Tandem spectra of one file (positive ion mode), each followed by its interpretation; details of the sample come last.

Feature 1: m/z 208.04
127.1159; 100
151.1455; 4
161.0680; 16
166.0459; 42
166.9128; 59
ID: Reads as inorganic or metal-containing ion. A better scan would help confirm this. (p = 0.78). Retention time: 24.5 min.

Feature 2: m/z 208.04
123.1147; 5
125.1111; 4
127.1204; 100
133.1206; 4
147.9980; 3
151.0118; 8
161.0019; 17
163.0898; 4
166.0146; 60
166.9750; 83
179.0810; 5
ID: Reads as inorganic or metal-containing ion. A better scan would help confirm this. (p = 0.78). Retention time: 24.6 min.

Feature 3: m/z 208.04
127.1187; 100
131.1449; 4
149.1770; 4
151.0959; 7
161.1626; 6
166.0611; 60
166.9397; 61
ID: Reads as inorganic or metal-containing ion. A better scan would help confirm this. (p = 0.78). Retention time: 24.6 min.

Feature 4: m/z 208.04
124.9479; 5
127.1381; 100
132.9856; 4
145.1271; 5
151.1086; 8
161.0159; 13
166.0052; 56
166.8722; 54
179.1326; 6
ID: Reads as inorganic or metal-containing ion. A better scan would help confirm this. (p = 0.78). Retention time: 24.6 min.

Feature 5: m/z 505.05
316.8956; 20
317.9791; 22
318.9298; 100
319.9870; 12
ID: Reads as inorganic or metal-containing ion. (p = 0.65). Retention time: 24.7 min.

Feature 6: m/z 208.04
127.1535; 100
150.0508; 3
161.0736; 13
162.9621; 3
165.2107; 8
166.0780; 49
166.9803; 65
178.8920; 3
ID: Reads as inorganic or metal-containing ion. A better scan would help confirm this. (p = 0.78). Retention time: 24.7 min.

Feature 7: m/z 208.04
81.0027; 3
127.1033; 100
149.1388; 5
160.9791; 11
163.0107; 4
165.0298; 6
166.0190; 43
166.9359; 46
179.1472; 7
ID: Reads as inorganic or metal-containing ion. A better scan would help confirm this. (p = 0.78). Retention time: 24.7 min.

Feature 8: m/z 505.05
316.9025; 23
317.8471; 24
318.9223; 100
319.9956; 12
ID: Reads as inorganic or metal-containing ion. (p = 0.80). Retention time: 24.8 min.

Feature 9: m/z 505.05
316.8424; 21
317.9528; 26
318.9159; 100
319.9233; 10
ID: Reads as inorganic or metal-containing ion. (p = 0.65). Retention time: 24.8 min.

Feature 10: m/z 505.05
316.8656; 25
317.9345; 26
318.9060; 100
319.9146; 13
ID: Reads as inorganic or metal-containing ion. (p = 0.65). Retention time: 24.8 min.

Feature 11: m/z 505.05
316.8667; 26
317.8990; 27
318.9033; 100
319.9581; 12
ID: Reads as inorganic or metal-containing ion. (p = 0.65). Retention time: 24.9 min.

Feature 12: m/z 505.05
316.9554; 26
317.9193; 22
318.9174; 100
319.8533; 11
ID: Reads as inorganic or metal-containing ion. (p = 0.80). Retention time: 24.9 min.

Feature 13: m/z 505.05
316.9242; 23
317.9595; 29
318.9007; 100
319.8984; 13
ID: Reads as inorganic or metal-containing ion. (p = 0.65). Retention time: 25.0 min.

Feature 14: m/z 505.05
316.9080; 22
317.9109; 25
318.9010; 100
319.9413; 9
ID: Reads as inorganic or metal-containing ion. (p = 0.65). Retention time: 25.0 min.

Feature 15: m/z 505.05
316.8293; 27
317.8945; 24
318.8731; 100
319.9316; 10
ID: Reads as inorganic or metal-containing ion. (p = 0.65). Retention time: 25.0 min.

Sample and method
Species: Thalassiosira pseudonana
MS platform: Thermo Scientific LTQ FT Ultra
Study design: The study characterizes dissolved organic matter produced by the diatom Thalassiosira pseudonana using untargeted metabolomics. It profiles both intracellular (endo) and extracellular (exo) metabolites.
Extract: 90:10 water:acetonitrile
Method: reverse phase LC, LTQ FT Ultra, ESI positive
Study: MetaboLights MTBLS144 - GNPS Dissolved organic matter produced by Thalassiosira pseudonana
